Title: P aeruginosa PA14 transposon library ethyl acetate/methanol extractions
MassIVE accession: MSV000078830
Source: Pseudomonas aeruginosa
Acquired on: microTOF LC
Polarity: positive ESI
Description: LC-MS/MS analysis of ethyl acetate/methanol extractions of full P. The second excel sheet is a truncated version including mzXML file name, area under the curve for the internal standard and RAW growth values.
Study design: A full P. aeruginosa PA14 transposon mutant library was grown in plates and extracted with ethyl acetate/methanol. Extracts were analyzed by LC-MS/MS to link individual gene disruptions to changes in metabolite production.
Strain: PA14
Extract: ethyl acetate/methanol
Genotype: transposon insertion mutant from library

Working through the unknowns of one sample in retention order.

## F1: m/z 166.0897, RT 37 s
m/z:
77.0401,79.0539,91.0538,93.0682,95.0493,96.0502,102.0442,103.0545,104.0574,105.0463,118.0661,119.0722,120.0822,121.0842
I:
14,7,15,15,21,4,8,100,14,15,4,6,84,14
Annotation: [M+H]+ of C9H11NO2; a weak lead is Phenylalanine, NC(Cc1ccccc1)C(=O)O or something close to it. (p = 0.52).
Peak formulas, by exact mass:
120.0822 C8H10N+ (CH2O2 lost)
118.0661 C8H8N+ (CH4O2 lost)
103.0545 C8H7+ (CH5NO2 lost)
95.0493 C6H7O+ (C3H5NO lost)
93.0682 C7H9+ (C2H3NO2 lost)
91.0538 C7H7+ (C2H5NO2 lost)
79.0539 C6H7+ (C3H5NO2 lost)
77.0401 C6H5+ (C3H7NO2 lost)
Ranked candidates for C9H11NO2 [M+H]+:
Phenylalanine, NC(Cc1ccccc1)C(=O)O, p=35%
something else, p=65%

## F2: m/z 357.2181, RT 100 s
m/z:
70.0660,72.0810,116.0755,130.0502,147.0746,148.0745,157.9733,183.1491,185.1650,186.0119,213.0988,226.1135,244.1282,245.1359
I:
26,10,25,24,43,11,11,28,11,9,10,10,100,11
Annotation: Ion C16H29N4O5+, likely [M+H]+ of C16H28N4O5; structure open. This scan alone may not settle the call. (p = 0.75).
Peak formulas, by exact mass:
245.1359 C12H21O5+
244.1282 C10H18N3O4+
213.0988 C8H13N4O3+
185.1650 C10H21N2O+
183.1491 C10H19N2O+
147.0746 C5H11N2O3+
130.0502 C5H8NO3+
72.0810 C4H10N+
70.0660 C4H8N+
Ranked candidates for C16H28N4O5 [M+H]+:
Ile-Pro-Gln, CCC(C)C(N)C(=O)N1CCCC1C(=O)NC(CCC(N)=O)C(=O)O, p=9%
Leu-Pro-Gln, CC(C)CC(N)C(=O)N1CCCC1C(=O)NC(CCC(N)=O)C(=O)O, p=6%
something else, p=85%

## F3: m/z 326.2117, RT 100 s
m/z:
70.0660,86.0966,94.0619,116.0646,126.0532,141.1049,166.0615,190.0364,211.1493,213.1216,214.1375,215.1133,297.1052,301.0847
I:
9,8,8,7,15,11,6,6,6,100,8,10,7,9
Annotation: Ion C16H28N3O4+, likely [M+H]+ of C16H27N3O4; structure open. This scan alone may not settle the call. (p = 0.73).
Peak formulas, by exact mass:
213.1216 C10H17N2O3+
166.0615 C7H8N3O2+
126.0532 C6H8NO2+
86.0966 C5H12N+
70.0660 C4H8N+
Ranked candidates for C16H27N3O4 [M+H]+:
Ile-Pro-Pro, CCC(C)C(N)C(=O)N1CCCC1C(=O)N1CCCC1C(=O)O, p=22%
Leu-Pro-Pro, CC(C)CC(N)C(=O)N1CCCC1C(=O)N1CCCC1C(=O)O, p=21%
Pro-Ile-Pro, CCC(C)C(NC(=O)C1CCCN1)C(=O)N1CCCC1C(=O)O, p=3%
something else, p=54%
